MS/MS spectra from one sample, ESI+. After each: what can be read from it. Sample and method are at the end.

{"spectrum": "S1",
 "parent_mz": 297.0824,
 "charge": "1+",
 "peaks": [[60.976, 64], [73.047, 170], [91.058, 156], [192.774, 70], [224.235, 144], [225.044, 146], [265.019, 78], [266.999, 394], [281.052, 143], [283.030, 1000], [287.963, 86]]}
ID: Probably not a sample metabolite as such: iron adduct ion, FeC10H25O4S+. Estimated probability 0.68. RT 188 s.

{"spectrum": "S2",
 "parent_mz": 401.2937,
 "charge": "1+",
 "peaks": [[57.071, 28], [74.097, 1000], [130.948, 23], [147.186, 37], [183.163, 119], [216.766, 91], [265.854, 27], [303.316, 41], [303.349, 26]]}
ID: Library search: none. Tentative formulas, best first: C28H37N2+ (score 0.11, explains 37%). Fragments with one fitting formula: 74.097 C4H12N+. RT 23 s.

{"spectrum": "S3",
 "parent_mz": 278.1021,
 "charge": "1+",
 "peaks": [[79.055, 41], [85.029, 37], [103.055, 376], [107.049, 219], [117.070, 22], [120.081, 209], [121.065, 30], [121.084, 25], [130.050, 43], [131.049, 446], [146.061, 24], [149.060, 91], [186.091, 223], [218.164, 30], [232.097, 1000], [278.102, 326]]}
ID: Likely formula C14H15NO5 ([M+H]+, ion C14H16NO5+). Estimated probability 0.85. RT 196 s.
Possible structures (probability): O=C(O)C1CCC(=O)N1C(Cc1ccccc1)C(=O)O as [M+H]+ (in silico): 0.17; 2-[[(1R)-1-carboxy-2-phenylethyl]amino]pentanedioic acid, O=C(O)CCC(NC(Cc1ccccc1)C(=O)O)C(=O)O as [M+H-H2O]+: 0.07; O=C(O)C1CC(=O)N(C(Cc2ccccc2)C(=O)O)C1 as [M+H]+: 0.05; CC(=CC(=O)O)C(=O)NC(Cc1ccccc1)C(=O)O as [M+H]+: 0.04; not listed: 0.67
Peak assignments: 278.102 precursor; 232.097 C13H14NO3+ (loss of CH2O2); 186.091 C12H12NO+ (loss of C2H4O4); 149.060 C9H9O2+ (loss of C5H7NO3); 131.049 C9H7O+ (loss of C5H9NO4); 130.050 C5H8NO3+ (loss of C9H8O2); 120.081 C8H10N+ (loss of C6H6O5); 107.049 C7H7O+ (loss of C7H9NO4); 103.055 C8H7+ (loss of C6H9NO5); 79.055 C6H7+ (loss of C8H9NO5)

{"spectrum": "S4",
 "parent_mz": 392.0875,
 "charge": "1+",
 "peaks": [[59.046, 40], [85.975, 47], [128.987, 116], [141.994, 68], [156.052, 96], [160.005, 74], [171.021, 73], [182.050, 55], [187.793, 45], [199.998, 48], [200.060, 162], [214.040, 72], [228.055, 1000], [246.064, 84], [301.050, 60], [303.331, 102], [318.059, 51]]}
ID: Probably not a sample metabolite as such: iron adduct ion, FeC13H24N2O8+. Estimated probability 0.71. RT 83 s.

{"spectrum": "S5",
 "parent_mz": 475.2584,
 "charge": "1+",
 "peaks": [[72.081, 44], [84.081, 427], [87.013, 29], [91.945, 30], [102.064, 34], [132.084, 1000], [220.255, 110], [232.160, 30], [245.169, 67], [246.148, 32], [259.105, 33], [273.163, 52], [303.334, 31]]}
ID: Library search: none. Tentative formulas, best first: C21H39N4O6S+ (score 0.16, explains 69%). Fragments with one fitting formula: 84.081 C5H10N+. RT 219 s.

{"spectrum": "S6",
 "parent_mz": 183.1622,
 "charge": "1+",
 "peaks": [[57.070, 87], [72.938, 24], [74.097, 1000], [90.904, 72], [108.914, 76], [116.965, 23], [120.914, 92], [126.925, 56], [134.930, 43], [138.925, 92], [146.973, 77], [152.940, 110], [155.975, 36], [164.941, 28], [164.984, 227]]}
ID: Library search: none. No confident formula. Fragments with one fitting formula: 74.097 C4H12N+. RT 183 s.

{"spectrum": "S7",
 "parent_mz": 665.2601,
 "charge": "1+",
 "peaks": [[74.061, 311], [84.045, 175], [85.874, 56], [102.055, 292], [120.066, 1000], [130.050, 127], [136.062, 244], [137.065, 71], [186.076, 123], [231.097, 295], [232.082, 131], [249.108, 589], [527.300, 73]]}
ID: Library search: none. No confident formula. Fragments with one fitting formula: 130.050 C5H8NO3+, 120.066 C4H10NO3+, 102.055 C4H8NO2+, 84.045 C4H6NO+. RT 62 s.

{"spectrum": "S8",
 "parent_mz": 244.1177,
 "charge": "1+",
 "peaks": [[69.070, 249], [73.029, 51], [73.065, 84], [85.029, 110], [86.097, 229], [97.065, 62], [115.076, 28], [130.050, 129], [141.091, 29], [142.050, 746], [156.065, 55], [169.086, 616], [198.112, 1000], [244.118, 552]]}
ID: Likely formula C11H17NO5 ([M+H]+, ion C11H18NO5+). Likely class: Carboxylic acids and derivatives. Estimated probability 0.84. RT 147 s.
Possible structures for C11H17NO5 [M+H]+ (probability): CC(C)CC(C(=O)O)N1CC(C(=O)O)CC1=O: 0.37; CCC(C)C(C(=O)O)N1CC(C(=O)O)CC1=O: 0.05; not listed: 0.58
Peak assignments: 244.118 precursor; 198.112 C10H16NO3+ (loss of CH2O2); 169.086 C9H13O3+ (loss of C2H5NO2); 156.065 C7H10NO3+ (loss of C4H8O2); 142.050 C6H8NO3+ (loss of C5H10O2); 130.050 C5H8NO3+ (loss of C6H10O2); 97.065 C6H9O+ (loss of C5H9NO4); 86.097 C5H12N+ (loss of C6H6O5); 85.029 C4H5O2+ (loss of C7H13NO3); 73.065 C4H9O+ (loss of C7H9NO4); 73.029 C3H5O2+ (loss of C8H13NO3); 69.070 C5H9+ (loss of C6H9NO5)

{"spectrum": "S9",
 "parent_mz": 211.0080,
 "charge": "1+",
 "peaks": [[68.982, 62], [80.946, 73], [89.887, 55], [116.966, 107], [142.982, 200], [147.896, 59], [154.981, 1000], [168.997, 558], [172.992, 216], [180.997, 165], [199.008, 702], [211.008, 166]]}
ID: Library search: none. No confident formula. Neutral losses: CH2O to 180.997, C2H2O to 168.997. RT 45 s.

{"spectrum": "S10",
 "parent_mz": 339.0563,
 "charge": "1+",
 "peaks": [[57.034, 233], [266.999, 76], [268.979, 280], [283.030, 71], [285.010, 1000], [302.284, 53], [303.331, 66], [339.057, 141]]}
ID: Likely siloxane background ion. Estimated probability 0.95. RT 11 s.

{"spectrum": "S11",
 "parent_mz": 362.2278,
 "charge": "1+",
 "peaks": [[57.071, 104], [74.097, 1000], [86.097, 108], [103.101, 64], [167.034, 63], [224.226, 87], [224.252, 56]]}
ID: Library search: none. Tentative formulas, best first: C16H32N3O6+ (score 0.33, explains 59%). Fragments with one fitting formula: 86.097 C5H12N+, 74.097 C4H12N+. RT 253 s.

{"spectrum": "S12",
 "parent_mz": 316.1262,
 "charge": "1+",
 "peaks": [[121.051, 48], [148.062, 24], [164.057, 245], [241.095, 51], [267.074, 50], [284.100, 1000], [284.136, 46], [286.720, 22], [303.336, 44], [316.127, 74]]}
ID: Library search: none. No confident formula. Neutral losses: CH4O to 284.100. Fragments with one fitting formula: 164.057 C6H6N5O+. RT 105 s.

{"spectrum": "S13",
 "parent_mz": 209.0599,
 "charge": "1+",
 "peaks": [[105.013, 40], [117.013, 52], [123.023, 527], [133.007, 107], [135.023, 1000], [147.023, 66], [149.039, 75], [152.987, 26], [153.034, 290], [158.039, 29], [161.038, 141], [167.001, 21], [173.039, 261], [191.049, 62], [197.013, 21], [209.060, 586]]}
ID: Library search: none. Tentative formulas, best first: C14H9O2+ (score 0.89, explains 62%). Neutral losses: 2 H2O to 173.039. RT 28 s.

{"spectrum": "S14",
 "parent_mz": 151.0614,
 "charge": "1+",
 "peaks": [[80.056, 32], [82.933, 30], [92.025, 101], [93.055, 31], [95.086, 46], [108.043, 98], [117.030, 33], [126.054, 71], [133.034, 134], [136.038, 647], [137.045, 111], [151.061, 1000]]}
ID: Likely formula C6H6N4O ([M+H]+, ion C6H7N4O+). Estimated probability 0.86. RT 110 s.
Peak assignments: 151.061 precursor; 137.045 C5H5N4O+ (loss of CH2); 136.038 C5H4N4O+•; 126.054 C4H6N4O+•; 108.043 C4H4N4+•; 92.025 C4H2N3+ (loss of C2H5NO)

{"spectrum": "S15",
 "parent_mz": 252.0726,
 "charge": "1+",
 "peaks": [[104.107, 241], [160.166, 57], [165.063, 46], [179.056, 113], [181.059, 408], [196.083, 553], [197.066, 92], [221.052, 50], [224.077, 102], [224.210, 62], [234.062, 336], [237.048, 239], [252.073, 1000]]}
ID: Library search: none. Tentative formulas, best first: C9H18NO3S2+ (score 0.42, explains 58%). Neutral losses: H2O to 234.062. RT 106 s.

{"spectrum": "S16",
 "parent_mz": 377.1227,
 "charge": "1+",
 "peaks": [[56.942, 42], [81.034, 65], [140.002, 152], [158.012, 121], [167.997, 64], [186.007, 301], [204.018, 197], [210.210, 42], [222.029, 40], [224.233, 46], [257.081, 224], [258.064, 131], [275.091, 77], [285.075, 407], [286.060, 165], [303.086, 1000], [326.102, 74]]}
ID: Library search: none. No confident formula. Neutral losses: C3H9NO2 to 286.060. Fragments with one fitting formula: 81.034 C5H5O+. RT 82 s.

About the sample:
Source: Synechococcus elongatus
Instrument: Q Exactive HF
Preparation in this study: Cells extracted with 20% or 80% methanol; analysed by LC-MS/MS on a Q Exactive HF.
Strain: PCC 7942
Extract: 80% methanol
Genotype: wild type
Dataset: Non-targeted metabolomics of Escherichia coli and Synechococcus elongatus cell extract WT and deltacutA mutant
Keywords: CutA, PII-like
Accession: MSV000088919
